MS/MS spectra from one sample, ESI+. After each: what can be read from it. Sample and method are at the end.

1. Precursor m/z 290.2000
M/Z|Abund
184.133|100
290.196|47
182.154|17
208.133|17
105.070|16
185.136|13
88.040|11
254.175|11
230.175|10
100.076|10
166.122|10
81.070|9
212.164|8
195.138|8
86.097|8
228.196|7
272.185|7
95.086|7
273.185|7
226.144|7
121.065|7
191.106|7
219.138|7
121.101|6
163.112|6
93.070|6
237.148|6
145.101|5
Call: Small ions: 100.076 C5H10NO+, 95.086 C7H11+, 88.040 C3H6NO2+, 86.097 C5H12N+, 81.070 C6H9+. Eluted at 2.7 min.

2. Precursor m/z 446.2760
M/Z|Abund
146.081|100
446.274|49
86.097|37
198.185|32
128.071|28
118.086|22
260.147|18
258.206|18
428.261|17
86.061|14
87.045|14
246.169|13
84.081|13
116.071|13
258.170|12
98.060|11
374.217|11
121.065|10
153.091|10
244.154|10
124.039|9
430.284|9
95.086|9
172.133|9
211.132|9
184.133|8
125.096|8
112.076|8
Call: Tentative composition C22H40NO8+. Another ion of the same compound would help confirm this. Eluted at 2.7 min.
Peaks:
  446.274 precursor
  374.217 C18H32NO7+ (C4H8O lost)
  258.206 C14H28NO3+ (C8H12O5 lost)
  258.170 C13H24NO4+ (C9H16O4 lost)
  246.169 C12H24NO4+
  244.154 C12H22NO4+
  198.185 C12H24NO+
  184.133 C10H18NO2+
  172.133 C9H18NO2+
  153.091 C9H13O2+
  146.081 C6H12NO3+
  128.071 C6H10NO2+
  124.039 C6H6NO2+
  121.065 C8H9O+
  118.086 C5H12NO2+
  116.071 C5H10NO2+
  112.076 C6H10NO+
  98.060 C5H8NO+
  95.086 C7H11+
  87.045 C4H7O2+
  86.097 C5H12N+
  86.061 C4H8NO+
  84.081 C5H10N+

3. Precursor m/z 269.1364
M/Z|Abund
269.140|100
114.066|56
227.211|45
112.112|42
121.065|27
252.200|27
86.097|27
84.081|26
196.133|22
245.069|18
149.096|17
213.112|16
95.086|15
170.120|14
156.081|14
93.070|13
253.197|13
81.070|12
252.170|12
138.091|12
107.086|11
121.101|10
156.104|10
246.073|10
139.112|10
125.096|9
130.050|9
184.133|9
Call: Small ions: 156.081 C11H10N+, 114.066 C4H8N3O+, 112.112 C7H14N+, 107.086 C8H11+, 95.086 C7H11+, 93.070 C7H9+, 86.097 C5H12N+, 84.081 C5H10N+, 81.070 C6H9+. Commonly read as 86.097 (leucine or isoleucine immonium), 84.081 (lysine or pipecolate immonium), though other structures fit. Eluted at 2.7 min.

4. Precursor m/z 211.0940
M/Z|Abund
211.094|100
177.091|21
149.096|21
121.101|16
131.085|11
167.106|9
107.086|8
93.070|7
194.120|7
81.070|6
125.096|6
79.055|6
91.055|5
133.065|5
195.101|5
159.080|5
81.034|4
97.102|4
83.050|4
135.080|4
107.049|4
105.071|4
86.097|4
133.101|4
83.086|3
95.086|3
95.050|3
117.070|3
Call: Small ions: 97.102 C7H13+, 95.086 C7H11+, 83.086 C6H11+, 83.050 C5H7O+, 81.070 C6H9+. Eluted at 2.7 min.

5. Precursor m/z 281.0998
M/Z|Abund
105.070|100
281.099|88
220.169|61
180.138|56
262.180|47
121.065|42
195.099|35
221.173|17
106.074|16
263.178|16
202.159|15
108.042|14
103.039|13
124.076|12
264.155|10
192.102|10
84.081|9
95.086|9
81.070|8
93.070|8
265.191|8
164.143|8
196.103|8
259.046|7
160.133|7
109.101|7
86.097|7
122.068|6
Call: Losses from the precursor: C3H2O3 to 195.099. Small ions: 124.076 C7H10NO+, 121.065 C8H9O+, 109.101 C8H13+, 105.070 C8H9+, 103.039 C4H7O3+, 95.086 C7H11+, 93.070 C7H9+, 86.097 C5H12N+, 84.081 C5H10N+, 81.070 C6H9+. Eluted at 2.7 min.

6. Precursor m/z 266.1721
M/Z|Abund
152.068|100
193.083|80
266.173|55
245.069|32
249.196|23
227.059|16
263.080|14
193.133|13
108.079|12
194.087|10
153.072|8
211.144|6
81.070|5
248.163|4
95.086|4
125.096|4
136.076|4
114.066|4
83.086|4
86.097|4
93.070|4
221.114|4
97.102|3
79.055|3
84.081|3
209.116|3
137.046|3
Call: C13H25NNaO3+; most likely C13H25NO3 as [M+Na]+. No structure assigned. Another ion of the same compound would help confirm this. Eluted at 2.8 min.
Peaks:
  266.173 precursor
  248.163 C13H23NNaO2+ (H2O lost)
  193.083 C9H14NaO3+ (C4H11N lost)
  152.068 C6H11NNaO2+ (C7H14O lost)
  108.079 C5H11NNa+ (C8H14O3 lost)
  95.086 C7H11+ (C6H14NNaO3 lost)
  81.070 C6H9+ (C7H16NNaO3 lost)

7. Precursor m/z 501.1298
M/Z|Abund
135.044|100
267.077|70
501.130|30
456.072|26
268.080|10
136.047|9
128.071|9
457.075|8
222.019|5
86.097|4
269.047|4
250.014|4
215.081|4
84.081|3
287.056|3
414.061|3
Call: Losses from the precursor: C2H7N to 456.072. Small ions: 128.071 C6H10NO2+. Eluted at 2.8 min.

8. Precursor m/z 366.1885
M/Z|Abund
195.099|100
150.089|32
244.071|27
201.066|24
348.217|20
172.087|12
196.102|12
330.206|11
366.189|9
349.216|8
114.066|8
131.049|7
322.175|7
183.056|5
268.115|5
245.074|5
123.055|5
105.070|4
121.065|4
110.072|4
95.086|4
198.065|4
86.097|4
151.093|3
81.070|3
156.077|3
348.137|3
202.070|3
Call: Tentative composition C17H29NNaO6+. Eluted at 2.8 min.
Peaks:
  366.189 precursor
  268.115 C11H19NNaO5+ (C6H10O lost)
  195.099 C9H16NaO3+ (C8H13NO3 lost)
  172.087 C10H13NaO+•
  150.089 C7H13NNaO+
  131.049 C9H7O+
  121.065 C8H9O+
  105.070 C8H9+

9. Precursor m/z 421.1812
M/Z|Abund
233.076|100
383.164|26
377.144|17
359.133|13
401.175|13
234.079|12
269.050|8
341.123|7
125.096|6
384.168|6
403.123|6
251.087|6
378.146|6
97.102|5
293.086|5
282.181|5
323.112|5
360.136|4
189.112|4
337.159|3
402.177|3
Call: Losses from the precursor: HF to 401.175. Small ions: 97.102 C7H13+. Eluted at 2.8 min.

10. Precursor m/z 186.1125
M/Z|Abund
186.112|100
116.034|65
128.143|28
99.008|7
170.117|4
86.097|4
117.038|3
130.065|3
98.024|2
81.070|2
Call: C9H16NO3+; most likely C9H15NO3 as [M+H]+. No structure assigned. Eluted at 2.8 min.
Possible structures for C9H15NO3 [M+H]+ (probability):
  4-(2-methylbutylamino)-4-oxobut-2-enoic acid, CCC(C)CNC(=O)C=CC(=O)O, p=18%
  not listed, p=82%
Peaks:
  186.112 precursor
  116.034 C4H6NO3+ (C5H10 lost)
  99.008 C4H3O3+ (C5H13N lost)
  86.097 C5H12N+ (C4H4O3 lost)

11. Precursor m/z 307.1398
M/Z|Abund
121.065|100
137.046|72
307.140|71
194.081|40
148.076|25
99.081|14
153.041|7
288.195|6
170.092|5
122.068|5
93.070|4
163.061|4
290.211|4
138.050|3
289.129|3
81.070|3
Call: C14H19N4O4+; most likely C14H18N4O4 as [M+H]+. No structure assigned. Eluted at 2.8 min.
Possible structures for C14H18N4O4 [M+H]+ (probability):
  O=C(O)CCCCCCCC(=O)n1cnc2c(=O)[nH]cnc21 (in silico), p=14%
  CCCC(=O)C(O)C1CCC(n2cnc3c(=O)[nH]cnc32)O1, p=5%
  CC(C)C(=O)OCC1CCC(n2cnc3c(=O)[nH]cnc32)O1, p=3%
  not listed, p=78%
Peaks:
  307.140 precursor
  194.081 C10H12NO3+ (C4H7N3O lost)
  170.092 C7H12N3O2+ (C7H7NO2 lost)
  153.041 C5H5N4O2+ (C9H14O2 lost)
  148.076 C9H10NO+ (C5H9N3O3 lost)
  137.046 C5H5N4O+ (C9H14O3 lost)
  121.065 C8H9O+ (C6H10N4O3 lost)
  99.081 C6H11O+
  93.070 C7H9+

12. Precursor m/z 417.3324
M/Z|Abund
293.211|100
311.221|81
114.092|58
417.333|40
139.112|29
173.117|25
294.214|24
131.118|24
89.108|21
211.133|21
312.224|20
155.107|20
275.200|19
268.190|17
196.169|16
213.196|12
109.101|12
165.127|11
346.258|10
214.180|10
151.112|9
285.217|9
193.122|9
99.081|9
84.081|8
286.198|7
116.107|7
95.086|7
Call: Tentative formulas, best first: C22H45N2O5+ (score 0.60, explains 62%). If right, neutral C22H44N2O5, [M+H]+. If C22H45N2O5+: assigned ions: 346.258 C18H36NO5+, 285.217 C15H29N2O3+, 214.180 C12H24NO2+, 213.196 C12H25N2O+, 211.133 C12H19O3+, 196.169 C12H22NO+, 193.122 C12H17O2+, 173.117 C9H17O3+, 165.127 C11H17O+, 155.107 C9H15O2+, 151.112 C10H15O+, 139.112 C9H15O+, 131.118 C6H15N2O+, 116.107 C6H14NO+, 114.092 C6H12NO+, 109.101 C8H13+, 99.081 C6H11O+, 95.086 C7H11+, 89.108 C4H13N2+, 84.081 C5H10N+. Eluted at 2.8 min.

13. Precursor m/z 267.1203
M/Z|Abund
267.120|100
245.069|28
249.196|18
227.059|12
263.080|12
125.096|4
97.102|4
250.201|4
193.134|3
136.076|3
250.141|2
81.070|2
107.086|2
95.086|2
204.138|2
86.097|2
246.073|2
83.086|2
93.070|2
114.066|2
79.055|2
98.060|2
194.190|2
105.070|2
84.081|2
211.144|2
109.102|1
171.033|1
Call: Tentative composition C12H20NaO5+. Another ion of the same compound would help confirm this. Eluted at 2.8 min.

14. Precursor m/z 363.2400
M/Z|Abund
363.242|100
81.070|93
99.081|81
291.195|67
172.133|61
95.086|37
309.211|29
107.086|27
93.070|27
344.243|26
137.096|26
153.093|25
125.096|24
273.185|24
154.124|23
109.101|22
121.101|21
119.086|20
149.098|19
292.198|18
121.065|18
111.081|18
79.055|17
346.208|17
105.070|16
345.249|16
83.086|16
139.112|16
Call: Small ions: 139.112 C9H15O+, 137.096 C9H13O+, 121.065 C8H9O+, 119.086 C9H11+, 111.081 C7H11O+, 109.101 C8H13+, 107.086 C8H11+, 105.070 C8H9+, 99.081 C6H11O+, 95.086 C7H11+, 93.070 C7H9+, 83.086 C6H11+, 81.070 C6H9+, 79.055 C6H7+. Eluted at 2.8 min.

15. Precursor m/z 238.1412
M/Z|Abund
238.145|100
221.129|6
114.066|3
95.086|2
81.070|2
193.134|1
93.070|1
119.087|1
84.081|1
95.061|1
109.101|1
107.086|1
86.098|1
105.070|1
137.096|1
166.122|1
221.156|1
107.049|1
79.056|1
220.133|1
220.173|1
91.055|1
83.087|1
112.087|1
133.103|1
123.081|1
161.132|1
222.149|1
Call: Small ions: 109.101 C8H13+, 95.086 C7H11+, 84.081 C5H10N+, 81.070 C6H9+. Commonly read as 84.081 (lysine or pipecolate immonium), though other structures fit. Eluted at 2.8 min.

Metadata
Study organism: Homo sapiens
Acquired on: Q Exactive
Preparation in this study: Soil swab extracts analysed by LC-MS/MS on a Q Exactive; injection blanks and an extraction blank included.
Material: soil beneath corpse left hip
Setting: pine forest
Time: 14 days since placement
Health: post rupture
Treatment: corpse decomposition
Project: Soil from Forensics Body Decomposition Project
Keywords: Corpse, Swab, Decomposition
